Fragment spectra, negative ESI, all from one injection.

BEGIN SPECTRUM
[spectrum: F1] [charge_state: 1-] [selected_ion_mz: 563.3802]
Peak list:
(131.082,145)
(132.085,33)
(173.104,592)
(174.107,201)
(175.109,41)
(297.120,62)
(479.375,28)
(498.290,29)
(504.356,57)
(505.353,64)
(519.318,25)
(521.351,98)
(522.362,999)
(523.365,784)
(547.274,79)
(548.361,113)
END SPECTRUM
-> The ion is C30H51N4O6-. tR 246 s. CE 30.

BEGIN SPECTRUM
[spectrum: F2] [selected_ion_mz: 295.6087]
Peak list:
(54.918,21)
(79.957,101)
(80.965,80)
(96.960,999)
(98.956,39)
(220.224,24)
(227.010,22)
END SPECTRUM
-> Likely inorganic or metal-containing ion. Estimated probability 0.80. tR 246 s. CE 30.

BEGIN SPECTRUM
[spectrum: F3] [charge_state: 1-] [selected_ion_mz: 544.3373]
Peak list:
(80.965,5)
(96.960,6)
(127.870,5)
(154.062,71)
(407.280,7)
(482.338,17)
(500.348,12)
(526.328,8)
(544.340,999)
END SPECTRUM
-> Likely His-CA, CC(CCC(=O)NC(Cc1cnc[nH]1)C(=O)O)C1CCC2C3C(O)CC4CC(O)CCC4(C)C3CC(O)C12C or a close isomer (C30H47N3O6, [M-H]-). Class: Steroids and steroid derivatives. Estimated probability 0.82. tR 244 s. CE 30.
Chance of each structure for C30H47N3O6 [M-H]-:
0.10 His-CA, CC(CCC(=O)NC(Cc1cnc[nH]1)C(=O)O)C1CCC2C3C(O)CC4CC(O)CCC4(C)C3CC(O)C12C
0.03 CC(CCC(=O)c1ncc(CC(N)C(=O)O)[nH]1)C1CCC2C3C(O)CC4CC(O)CCC4(C)C3CC(O)C12C
0.87 not listed
Peak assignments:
m/z 154.062 C6H8N3O2-
m/z 407.280 C24H39O5- (loss of C6H7N3O)
m/z 482.338 C29H44N3O3- (loss of CH2O3)
m/z 500.348 C29H46N3O4- (loss of CO2)
m/z 526.328 C30H44N3O5- (loss of H2O)
m/z 544.340 C30H46N3O6- precursor

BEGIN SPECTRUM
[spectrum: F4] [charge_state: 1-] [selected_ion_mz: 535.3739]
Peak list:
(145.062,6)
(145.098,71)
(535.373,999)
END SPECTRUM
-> Likely Lys-CA, CC(CCC(=O)NC(CCCCN)C(=O)O)C1CCC2C3C(O)CC4CC(O)CCC4(C)C3CC(O)C12C or a close isomer (C30H52N2O6, [M-H]-). Class: Steroids and steroid derivatives. A better scan would help confirm this. Estimated probability 0.71. tR 244 s. CE 30.
Peak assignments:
m/z 145.062 C5H9N2O3-
m/z 145.098 C6H13N2O2-
m/z 535.373 C30H51N2O6- precursor

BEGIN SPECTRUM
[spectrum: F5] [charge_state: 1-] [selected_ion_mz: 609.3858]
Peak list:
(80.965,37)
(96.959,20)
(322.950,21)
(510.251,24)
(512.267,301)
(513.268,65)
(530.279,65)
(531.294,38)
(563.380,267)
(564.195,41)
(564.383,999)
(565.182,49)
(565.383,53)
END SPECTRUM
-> The ion is C31H53N4O8-. Another ion of the same compound would help confirm this. tR 246 s. CE 30.

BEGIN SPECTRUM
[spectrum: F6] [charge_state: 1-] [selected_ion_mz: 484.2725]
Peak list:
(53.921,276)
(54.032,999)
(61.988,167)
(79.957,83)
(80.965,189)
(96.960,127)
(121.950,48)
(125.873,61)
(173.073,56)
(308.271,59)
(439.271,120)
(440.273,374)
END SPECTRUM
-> Ion formula probably C25H42NO6S-. Another ion of the same compound would help confirm this. tR 242 s. CE 30.

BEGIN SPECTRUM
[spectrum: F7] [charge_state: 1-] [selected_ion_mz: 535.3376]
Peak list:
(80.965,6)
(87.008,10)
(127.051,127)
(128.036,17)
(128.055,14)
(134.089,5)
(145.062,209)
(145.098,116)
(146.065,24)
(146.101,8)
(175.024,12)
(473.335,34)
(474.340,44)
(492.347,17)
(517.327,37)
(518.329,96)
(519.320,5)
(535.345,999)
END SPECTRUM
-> Losses from the precursor: H2O to 517.327. Ranked ion formulas (unconfirmed): C29H47N2O7- 0.89. The first would be C29H48N2O7 as [M-H]-. Assuming C29H47N2O7-: main product ions: 517.327 C29H45N2O6-, 175.024 C6H7O6-, 145.098 C6H13N2O2-, 145.062 C5H9N2O3-, 128.036 C5H6NO3-, 127.051 C5H7N2O2-, 87.008 C3H3O3-. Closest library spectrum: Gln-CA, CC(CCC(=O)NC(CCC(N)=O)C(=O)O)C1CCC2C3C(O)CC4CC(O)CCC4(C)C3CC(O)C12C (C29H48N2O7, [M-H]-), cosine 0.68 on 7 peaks; too weak to name it. tR 245 s. CE 30.

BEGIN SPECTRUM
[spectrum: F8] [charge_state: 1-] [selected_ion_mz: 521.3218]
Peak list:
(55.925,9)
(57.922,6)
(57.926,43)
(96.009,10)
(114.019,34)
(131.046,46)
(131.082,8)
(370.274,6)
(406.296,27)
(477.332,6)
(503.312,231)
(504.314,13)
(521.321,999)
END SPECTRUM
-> Likely Asn-CA, CC(CCC(=O)NC(CC(N)=O)C(=O)O)C1CCC2C3C(O)CC4CC(O)CCC4(C)C3CC(O)C12C or a close isomer (C28H46N2O7, [M-H]-). Class: Steroids and steroid derivatives. Estimated probability 0.79. tR 244 s. CE 30.
Peak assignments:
m/z 96.009 C4H2NO2-
m/z 114.019 C4H4NO3-
m/z 131.046 C4H7N2O3-
m/z 406.296 C24H40NO4- (loss of C4H5NO3)
m/z 503.312 C28H43N2O6- (loss of H2O)
m/z 521.321 C28H45N2O7- precursor

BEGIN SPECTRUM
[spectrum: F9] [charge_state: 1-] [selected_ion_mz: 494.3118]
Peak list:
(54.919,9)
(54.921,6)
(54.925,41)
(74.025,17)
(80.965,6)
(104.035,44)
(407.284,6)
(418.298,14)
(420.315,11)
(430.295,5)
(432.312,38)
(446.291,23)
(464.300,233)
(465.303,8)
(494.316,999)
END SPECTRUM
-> Losses from the precursor: CH2O to 464.300. Ranked ion formulas (unconfirmed): C27H44NO7- 0.78. Assuming C27H44NO7-: fragments: 464.300 C26H42NO6-, 446.291 C26H40NO5-, 104.035 C3H6NO3-, 74.025 C2H4NO2-. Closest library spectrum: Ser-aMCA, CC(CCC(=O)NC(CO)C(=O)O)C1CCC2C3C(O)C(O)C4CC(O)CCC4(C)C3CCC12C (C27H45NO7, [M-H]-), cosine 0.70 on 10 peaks; too weak to name it. tR 245 s. CE 30.

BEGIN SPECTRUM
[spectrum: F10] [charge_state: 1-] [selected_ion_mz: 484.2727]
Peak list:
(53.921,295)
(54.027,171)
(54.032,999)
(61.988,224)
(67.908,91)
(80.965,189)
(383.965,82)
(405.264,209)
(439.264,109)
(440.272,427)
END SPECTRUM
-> Ion formula probably C25H42NO6S-. Another ion of the same compound would help confirm this. tR 243 s. CE 30.

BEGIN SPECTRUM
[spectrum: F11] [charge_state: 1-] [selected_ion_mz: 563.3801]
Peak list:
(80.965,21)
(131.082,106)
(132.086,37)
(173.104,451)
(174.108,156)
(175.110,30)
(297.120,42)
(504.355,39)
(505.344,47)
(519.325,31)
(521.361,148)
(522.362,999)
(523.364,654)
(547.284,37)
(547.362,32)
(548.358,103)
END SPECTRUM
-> The ion is C30H51N4O6-. tR 246 s. CE 30.

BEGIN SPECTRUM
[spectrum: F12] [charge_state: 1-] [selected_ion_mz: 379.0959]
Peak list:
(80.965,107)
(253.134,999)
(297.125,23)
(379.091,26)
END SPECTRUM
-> Ranked ion formulas (unconfirmed): C17H19N2O6S- 0.44. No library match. tR 247 s. CE 30.

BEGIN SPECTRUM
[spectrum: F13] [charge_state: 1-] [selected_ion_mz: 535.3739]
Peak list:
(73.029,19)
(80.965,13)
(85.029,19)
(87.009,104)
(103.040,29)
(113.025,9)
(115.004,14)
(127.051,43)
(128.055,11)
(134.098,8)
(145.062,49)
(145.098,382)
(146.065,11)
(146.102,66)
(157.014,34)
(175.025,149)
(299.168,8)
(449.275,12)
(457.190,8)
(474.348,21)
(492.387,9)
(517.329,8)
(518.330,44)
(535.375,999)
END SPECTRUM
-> Likely Lys-CA, CC(CCC(=O)NC(CCCCN)C(=O)O)C1CCC2C3C(O)CC4CC(O)CCC4(C)C3CC(O)C12C or a close isomer (C30H52N2O6, [M-H]-). Class: Steroids and steroid derivatives. Estimated probability 0.76. tR 244 s. CE 30.
Peak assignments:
m/z 73.029 C3H5O2-
m/z 85.029 C4H5O2-
m/z 87.009 C3H3O3-
m/z 103.040 C4H7O3-
m/z 127.051 C5H7N2O2-
m/z 145.062 C5H9N2O3-
m/z 145.098 C6H13N2O2-
m/z 157.014 C6H5O5-
m/z 175.025 C6H7O6-
m/z 535.375 C30H51N2O6- precursor

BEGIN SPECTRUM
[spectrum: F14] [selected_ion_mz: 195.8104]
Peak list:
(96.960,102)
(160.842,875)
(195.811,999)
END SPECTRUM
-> Likely inorganic or metal-containing ion. A better scan would help confirm this. Estimated probability 0.78. tR 244 s. CE 30.

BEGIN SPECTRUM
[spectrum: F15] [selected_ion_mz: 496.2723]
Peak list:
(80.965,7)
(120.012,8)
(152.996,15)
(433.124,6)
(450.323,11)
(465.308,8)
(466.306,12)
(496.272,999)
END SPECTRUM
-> Ion formula probably C26H42NO6S-. Another ion of the same compound would help confirm this. tR 246 s. CE 30.

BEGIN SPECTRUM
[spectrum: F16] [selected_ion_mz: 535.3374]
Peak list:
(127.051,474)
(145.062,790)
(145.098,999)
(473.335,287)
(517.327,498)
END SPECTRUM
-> Likely Gln-CA, CC(CCC(=O)NC(CCC(N)=O)C(=O)O)C1CCC2C3C(O)CC4CC(O)CCC4(C)C3CC(O)C12C or a close isomer (C29H48N2O7, [M-H]-). Class: Steroids and steroid derivatives. Estimated probability 0.85. The spectrum may be mixed. tR 245 s. CE 30.
Peak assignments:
m/z 127.051 C5H7N2O2-
m/z 145.062 C5H9N2O3-
m/z 145.098 C6H13N2O2-
m/z 517.327 C29H45N2O6- (loss of H2O)

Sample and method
Organism: Mus musculus
Instrument: Thermo Orbitrap Exploris 120
Strain: C57BL/6J
Treatment: saline control (gavage)
Time: 8 weeks
Dose: 0 mg/kg
Extract: 80% methanol-water
Material: ileal contents
Data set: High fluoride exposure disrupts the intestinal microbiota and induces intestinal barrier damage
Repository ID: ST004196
